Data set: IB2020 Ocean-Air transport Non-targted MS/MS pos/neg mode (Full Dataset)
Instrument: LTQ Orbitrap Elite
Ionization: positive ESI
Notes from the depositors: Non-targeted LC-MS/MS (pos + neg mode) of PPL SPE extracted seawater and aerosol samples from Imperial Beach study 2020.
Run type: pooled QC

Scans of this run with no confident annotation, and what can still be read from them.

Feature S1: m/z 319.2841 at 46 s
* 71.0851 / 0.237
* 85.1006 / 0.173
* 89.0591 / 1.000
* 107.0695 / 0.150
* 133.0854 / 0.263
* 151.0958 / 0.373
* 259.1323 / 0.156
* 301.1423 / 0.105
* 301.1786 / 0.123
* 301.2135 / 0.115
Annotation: Likely Triethylene Glycol Monododecyl Ether, CCCCCCCCCCCCOCCOCCOCCO or a close isomer (C18H38O4, [M+H]+). Likely class: Organooxygen compounds. (p = 0.71).
Chance of each structure for C18H38O4 [M+H]+: Triethylene Glycol Monododecyl Ether, CCCCCCCCCCCCOCCOCCOCCO: 0.29 | not listed: 0.71
Peaks: 71.0851: C5H11+ | 85.1006: C6H13+ | 107.0695: C4H11O3+ | 151.0958: C6H15O4+

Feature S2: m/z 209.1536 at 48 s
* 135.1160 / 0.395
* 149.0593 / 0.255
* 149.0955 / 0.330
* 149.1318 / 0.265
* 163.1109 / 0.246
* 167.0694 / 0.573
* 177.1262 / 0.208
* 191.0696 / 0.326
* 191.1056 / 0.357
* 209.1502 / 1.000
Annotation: Neutral losses: CH4O to 177.1262, C2H6O to 163.1109, C2H4O2 to 149.1318. Low-mass fragments fit 163.1109 C11H15O+, 149.1318 C11H17+, 149.0955 C10H13O+, 135.1160 C10H15+. No confident formula. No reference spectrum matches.

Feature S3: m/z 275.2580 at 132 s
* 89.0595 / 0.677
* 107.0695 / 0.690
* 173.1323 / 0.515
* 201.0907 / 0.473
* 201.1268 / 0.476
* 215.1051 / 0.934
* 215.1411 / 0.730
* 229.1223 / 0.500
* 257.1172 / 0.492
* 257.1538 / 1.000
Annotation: Ion formula probably C16H35O3+. This spectrum alone may not be enough to confirm it.

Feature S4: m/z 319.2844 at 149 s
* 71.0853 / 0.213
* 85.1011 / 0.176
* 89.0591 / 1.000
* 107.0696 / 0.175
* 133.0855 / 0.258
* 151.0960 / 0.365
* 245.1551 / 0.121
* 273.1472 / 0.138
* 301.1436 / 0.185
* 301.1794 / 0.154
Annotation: Likely Triethylene Glycol Monododecyl Ether, CCCCCCCCCCCCOCCOCCOCCO or a close isomer (C18H38O4, [M+H]+). Likely class: Organooxygen compounds. (p = 0.71).
Chance of each structure for C18H38O4 [M+H]+: Triethylene Glycol Monododecyl Ether, CCCCCCCCCCCCOCCOCCOCCO: 0.29 | not listed: 0.71
Peaks: 71.0853: C5H11+ | 85.1011: C6H13+ | 107.0696: C4H11O3+ | 151.0960: C6H15O4+

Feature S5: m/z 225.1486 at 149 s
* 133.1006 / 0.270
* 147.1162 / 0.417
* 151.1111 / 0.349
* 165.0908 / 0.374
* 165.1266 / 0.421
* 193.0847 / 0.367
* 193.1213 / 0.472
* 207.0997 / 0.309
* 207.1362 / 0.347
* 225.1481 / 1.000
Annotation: Ion C13H21O3+, likely [M+H]+ of C13H20O3; structure open. (p = 0.78).
Chance of each structure for C13H20O3 [M+H]+: Methyl jasmonate, CCC=CCC1C(=O)CCC1CC(=O)OC: 0.18 | not listed: 0.82
Peaks: 133.1006: C10H13+ | 147.1162: C11H15+ | 151.1111: C10H15O+ | 165.0908: C10H13O2+ | 165.1266: C11H17O+ | 193.1213: C12H17O2+ | 207.1362: C13H19O2+ | 225.1481: C13H21O3+ (precursor)

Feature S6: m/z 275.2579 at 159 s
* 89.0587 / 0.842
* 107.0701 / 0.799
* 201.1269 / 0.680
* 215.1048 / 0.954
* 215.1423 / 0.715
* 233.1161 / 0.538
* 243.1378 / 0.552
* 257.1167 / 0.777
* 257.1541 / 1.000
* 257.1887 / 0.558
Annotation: Low-mass fragments fit 107.0701 C4H11O3+. No confident formula. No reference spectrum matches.

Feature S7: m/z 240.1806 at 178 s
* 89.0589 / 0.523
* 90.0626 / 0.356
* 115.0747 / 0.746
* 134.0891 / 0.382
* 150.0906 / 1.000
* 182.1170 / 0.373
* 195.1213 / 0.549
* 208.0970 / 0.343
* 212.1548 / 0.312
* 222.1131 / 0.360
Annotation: Ion formula probably C10H26NO5+. This ion alone may not settle the call.

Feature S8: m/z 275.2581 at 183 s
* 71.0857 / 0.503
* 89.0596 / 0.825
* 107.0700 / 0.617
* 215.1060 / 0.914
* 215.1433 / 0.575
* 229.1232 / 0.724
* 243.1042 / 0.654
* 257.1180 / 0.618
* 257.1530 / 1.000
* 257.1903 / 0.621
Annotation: Ion formula probably C16H35O3+. This spectrum alone may not be enough to confirm it.

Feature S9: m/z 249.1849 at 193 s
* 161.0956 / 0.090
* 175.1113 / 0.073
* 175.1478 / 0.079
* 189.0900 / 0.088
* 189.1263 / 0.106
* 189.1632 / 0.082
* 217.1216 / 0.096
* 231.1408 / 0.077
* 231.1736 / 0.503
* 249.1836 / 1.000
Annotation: Ion C16H25O2+, likely [M+H]+ of C16H24O2; structure open. (p = 0.81).
Chance of each structure for C16H24O2 [M+H]+: CC1=C2CC3CC(CO)C(C)C2(CC1=O)C3(C)C: 0.05 | CCC12CCC3=C(C)C(=O)CCC3C1CCC2O: 0.03 | C=C1CC2(C)CC3C(C(C)(C)O)CC(C)(C2=O)C13: 0.03 | not listed: 0.89
Peaks: 161.0956: C11H13O+ | 175.1113: C12H15O+ | 175.1478: C13H19+ | 189.1263: C13H17O+ | 189.1632: C14H21+ | 231.1736: C16H23O+ | 249.1836: C16H25O2+ (precursor)

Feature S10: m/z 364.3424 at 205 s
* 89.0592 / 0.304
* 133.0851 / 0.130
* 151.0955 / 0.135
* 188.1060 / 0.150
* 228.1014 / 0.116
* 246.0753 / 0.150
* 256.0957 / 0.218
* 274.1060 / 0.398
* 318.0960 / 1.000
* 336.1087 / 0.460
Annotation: Ion formula probably C20H46NO4+. This spectrum alone may not be enough to confirm it. Some main peaks are unassigned, so the spectrum may be mixed.

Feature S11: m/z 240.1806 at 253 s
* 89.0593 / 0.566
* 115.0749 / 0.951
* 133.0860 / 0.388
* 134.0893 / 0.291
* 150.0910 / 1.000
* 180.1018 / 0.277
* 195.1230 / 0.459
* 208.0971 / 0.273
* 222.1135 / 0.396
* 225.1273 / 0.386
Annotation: Ion formula probably C10H26NO5+. This spectrum alone may not be enough to confirm it.

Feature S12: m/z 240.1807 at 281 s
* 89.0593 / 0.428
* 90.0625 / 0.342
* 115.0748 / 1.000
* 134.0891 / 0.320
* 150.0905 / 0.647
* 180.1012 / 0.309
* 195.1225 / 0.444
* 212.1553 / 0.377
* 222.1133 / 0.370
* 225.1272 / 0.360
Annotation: Ion formula probably C10H26NO5+. This spectrum alone may not be enough to confirm it.

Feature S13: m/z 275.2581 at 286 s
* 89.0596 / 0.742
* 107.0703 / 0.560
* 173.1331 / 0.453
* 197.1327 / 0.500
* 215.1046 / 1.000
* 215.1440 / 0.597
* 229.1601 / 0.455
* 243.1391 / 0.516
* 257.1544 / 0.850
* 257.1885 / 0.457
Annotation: Low-mass fragments fit 89.0596 C4H9O2+. No confident formula. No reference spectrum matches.

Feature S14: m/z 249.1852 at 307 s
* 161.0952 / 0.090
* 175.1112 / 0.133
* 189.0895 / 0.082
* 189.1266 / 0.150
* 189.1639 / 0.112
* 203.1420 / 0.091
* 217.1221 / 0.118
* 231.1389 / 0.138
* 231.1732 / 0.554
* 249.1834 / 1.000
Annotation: Ion formula probably C16H25O2+. This spectrum alone may not be enough to confirm it. (p = 0.72).
Peaks: 161.0952: C11H13O+ | 175.1112: C12H15O+ | 189.1266: C13H17O+ | 203.1420: C14H19O+ | 231.1732: C16H23O+ | 249.1834: C16H25O2+ (precursor)

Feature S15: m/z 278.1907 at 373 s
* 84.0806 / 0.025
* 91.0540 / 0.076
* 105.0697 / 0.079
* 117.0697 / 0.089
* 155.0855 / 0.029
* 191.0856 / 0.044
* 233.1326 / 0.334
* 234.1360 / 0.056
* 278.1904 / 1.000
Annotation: Ion formula C20H24N+; adduct and structure open.

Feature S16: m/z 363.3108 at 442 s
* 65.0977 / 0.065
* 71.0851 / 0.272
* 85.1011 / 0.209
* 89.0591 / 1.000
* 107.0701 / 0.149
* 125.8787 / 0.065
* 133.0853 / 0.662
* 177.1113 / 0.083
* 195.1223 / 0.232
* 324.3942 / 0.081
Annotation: Likely 3,6,9,12-Tetraoxatetracosan-1-ol, CCCCCCCCCCCCOCCOCCOCCOCCO or a close isomer (C20H42O5, [M+H]+). Likely class: Organooxygen compounds. (p = 0.88).
Chance of each structure for C20H42O5 [M+H]+: 3,6,9,12-Tetraoxatetracosan-1-ol, CCCCCCCCCCCCOCCOCCOCCOCCO: 0.31 | 2-[2-[2-[2-(3-methylundecoxy)ethoxy]ethoxy]ethoxy]ethanol, CCCCCCCCC(C)CCOCCOCCOCCOCCO: 0.04 | not listed: 0.65
Peaks: 71.0851: C5H11+ | 85.1011: C6H13+ | 107.0701: C4H11O3+ | 195.1223: C8H19O5+

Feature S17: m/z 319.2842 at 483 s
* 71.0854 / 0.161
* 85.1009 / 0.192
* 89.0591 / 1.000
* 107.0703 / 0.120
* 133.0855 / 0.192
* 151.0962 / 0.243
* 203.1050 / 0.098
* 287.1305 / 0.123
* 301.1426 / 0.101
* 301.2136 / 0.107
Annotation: Likely Triethylene Glycol Monododecyl Ether, CCCCCCCCCCCCOCCOCCOCCO or a close isomer (C18H38O4, [M+H]+). Likely class: Organooxygen compounds. (p = 0.70).
Chance of each structure for C18H38O4 [M+H]+: Triethylene Glycol Monododecyl Ether, CCCCCCCCCCCCOCCOCCOCCO: 0.29 | not listed: 0.71
Peaks: 71.0854: C5H11+ | 85.1009: C6H13+ | 107.0703: C4H11O3+ | 151.0962: C6H15O4+

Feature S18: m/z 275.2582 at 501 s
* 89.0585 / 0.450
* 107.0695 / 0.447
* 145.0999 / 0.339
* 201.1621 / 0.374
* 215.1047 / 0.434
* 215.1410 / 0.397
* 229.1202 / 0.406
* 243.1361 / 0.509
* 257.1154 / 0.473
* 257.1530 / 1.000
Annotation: Low-mass fragments fit 107.0695 C4H11O3+. No confident formula. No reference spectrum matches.

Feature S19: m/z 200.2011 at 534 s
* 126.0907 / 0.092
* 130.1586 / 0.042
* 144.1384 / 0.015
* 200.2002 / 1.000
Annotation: Ion C12H26NO+, likely [M+H]+ of C12H25NO; structure open.

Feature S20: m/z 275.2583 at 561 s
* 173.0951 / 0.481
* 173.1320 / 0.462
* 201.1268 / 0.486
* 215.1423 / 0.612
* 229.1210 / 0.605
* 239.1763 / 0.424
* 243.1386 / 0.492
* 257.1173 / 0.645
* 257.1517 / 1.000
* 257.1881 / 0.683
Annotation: Ion formula probably C16H35O3+. This spectrum alone may not be enough to confirm it.

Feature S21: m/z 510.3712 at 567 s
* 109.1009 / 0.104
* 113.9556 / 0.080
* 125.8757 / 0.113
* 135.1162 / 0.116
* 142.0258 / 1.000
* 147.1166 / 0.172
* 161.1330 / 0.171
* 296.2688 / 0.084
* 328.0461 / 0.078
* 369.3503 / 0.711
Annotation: [M+H]+ of C29H52NO4P; a weak lead is CC(C)CCCC(C)C1CCC2C3CC=C4CC(OP(=O)(O)OCCN)CCC4(C)C3CCC12C or something close to it. Likely class: Steroids and steroid derivatives. (p = 0.60).
Chance of each structure for C29H52NO4P [M+H]+: CC(C)CCCC(C)C1CCC2C3CC=C4CC(OP(=O)(O)OCCN)CCC4(C)C3CCC12C: 0.15 | not listed: 0.85
Peaks: 109.1009: C8H13+ | 135.1162: C10H15+ | 142.0258: C2H9NO4P+ | 147.1166: C11H15+ | 369.3503: C27H45+

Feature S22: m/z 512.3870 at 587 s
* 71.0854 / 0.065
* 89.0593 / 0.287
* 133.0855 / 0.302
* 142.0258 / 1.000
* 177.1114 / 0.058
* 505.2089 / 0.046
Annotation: Low-mass fragments fit 133.0855 C6H13O3+, 89.0593 C4H9O2+, 71.0854 C5H11+. No confident formula. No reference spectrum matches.

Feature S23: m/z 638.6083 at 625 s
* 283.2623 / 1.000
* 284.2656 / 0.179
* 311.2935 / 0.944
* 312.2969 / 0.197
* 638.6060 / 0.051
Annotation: Ion formula probably C40H80NO4+. (p = 0.85).
Peaks: 283.2623: C18H35O2+ | 311.2935: C20H39O2+ | 638.6060: C40H80NO4+ (precursor)

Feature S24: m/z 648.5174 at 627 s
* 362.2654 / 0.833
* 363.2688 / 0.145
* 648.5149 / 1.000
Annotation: Ion formula probably C37H71NNaO6+. (p = 0.52).
Peaks: 362.2654: C20H37NNaO3+ | 648.5149: C37H71NNaO6+ (precursor)

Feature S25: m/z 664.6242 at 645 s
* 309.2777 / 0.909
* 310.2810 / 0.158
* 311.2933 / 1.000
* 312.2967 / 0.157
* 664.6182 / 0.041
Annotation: Ranked ion formulas (unconfirmed): C42H82NO4+, score 0.86. Under C42H82NO4+: assigned ions: 311.2933 C20H39O2+, 309.2777 C20H37O2+. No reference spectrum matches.

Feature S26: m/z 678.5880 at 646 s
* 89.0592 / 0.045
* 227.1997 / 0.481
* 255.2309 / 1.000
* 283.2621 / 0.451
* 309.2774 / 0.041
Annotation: Ranked ion formulas (unconfirmed): C38H80NO8+, score 0.88. Under C38H80NO8+: main product ions: 309.2774 C20H37O2+, 283.2621 C18H35O2+, 255.2309 C16H31O2+, 227.1997 C14H27O2+. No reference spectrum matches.

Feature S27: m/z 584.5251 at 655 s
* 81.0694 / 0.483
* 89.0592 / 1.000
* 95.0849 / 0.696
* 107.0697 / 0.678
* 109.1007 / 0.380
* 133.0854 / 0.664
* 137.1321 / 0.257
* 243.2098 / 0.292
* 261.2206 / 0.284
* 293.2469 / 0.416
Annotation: Ion formula probably C35H70NO5+. This spectrum alone may not be enough to confirm it. (p = 0.76).
Peaks: 81.0694: C6H9+ | 95.0849: C7H11+ | 107.0697: C4H11O3+ | 109.1007: C8H13+ | 137.1321: C10H17+ | 243.2098: C18H27+ | 261.2206: C18H29O+ | 293.2469: C19H33O2+

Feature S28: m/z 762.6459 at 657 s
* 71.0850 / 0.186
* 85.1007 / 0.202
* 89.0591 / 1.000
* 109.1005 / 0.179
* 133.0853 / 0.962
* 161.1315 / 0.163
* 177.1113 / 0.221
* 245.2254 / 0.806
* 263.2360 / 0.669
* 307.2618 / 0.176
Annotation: Low-mass fragments fit 161.1315 C12H17+, 133.0853 C6H13O3+, 109.1005 C8H13+, 89.0591 C4H9O2+, 85.1007 C6H13+, 71.0850 C5H11+. No confident formula. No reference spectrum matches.

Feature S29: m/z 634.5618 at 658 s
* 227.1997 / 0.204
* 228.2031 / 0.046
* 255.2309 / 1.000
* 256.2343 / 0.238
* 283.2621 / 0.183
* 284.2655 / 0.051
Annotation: Ion formula probably C36H76NO7+. (p = 0.66).
Peaks: 227.1997: C14H27O2+ | 255.2309: C16H31O2+ | 283.2621: C18H35O2+

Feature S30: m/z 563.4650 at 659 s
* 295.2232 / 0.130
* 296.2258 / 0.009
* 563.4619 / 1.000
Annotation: Ion C33H64NaO5+, likely [M+Na]+ of C33H64O5; structure open. This ion alone may not settle the call. (p = 0.90).
Peaks: 295.2232: C16H32NaO3+ | 563.4619: C33H64NaO5+ (precursor)

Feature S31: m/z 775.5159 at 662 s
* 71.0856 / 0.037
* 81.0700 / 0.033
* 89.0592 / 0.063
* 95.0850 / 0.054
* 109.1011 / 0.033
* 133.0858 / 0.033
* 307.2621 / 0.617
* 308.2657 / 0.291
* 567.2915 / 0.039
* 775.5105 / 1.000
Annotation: Low-mass fragments fit 109.1011 C8H13+, 95.0850 C7H11+, 89.0592 C4H9O2+, 71.0856 C5H11+. No confident formula. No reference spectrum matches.

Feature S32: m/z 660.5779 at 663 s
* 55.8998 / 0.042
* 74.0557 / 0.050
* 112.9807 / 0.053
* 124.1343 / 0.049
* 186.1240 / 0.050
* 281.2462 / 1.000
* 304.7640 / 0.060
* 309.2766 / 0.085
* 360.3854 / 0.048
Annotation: Ranked ion formulas (unconfirmed): C38H78NO7+, score 0.65. Under C38H78NO7+: fragment formulas: 309.2766 C20H37O2+, 281.2462 C18H33O2+. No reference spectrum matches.

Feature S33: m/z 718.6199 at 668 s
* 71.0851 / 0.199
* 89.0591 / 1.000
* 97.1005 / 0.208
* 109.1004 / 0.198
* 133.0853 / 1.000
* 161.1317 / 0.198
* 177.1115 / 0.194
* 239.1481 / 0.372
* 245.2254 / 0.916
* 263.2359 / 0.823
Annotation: Low-mass fragments fit 161.1317 C12H17+, 133.0853 C6H13O3+, 109.1004 C8H13+, 97.1005 C7H13+, 89.0591 C4H9O2+, 71.0851 C5H11+. No confident formula. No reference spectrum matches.

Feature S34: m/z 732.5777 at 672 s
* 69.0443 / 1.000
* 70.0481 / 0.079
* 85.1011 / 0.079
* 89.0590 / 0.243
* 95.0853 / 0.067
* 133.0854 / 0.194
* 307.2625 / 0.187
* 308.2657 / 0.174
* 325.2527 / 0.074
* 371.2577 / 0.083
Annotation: Low-mass fragments fit 133.0854 C6H13O3+, 95.0853 C7H11+, 89.0590 C4H9O2+, 85.1011 C6H13+, 69.0443 C3H5N2+. No confident formula. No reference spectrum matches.
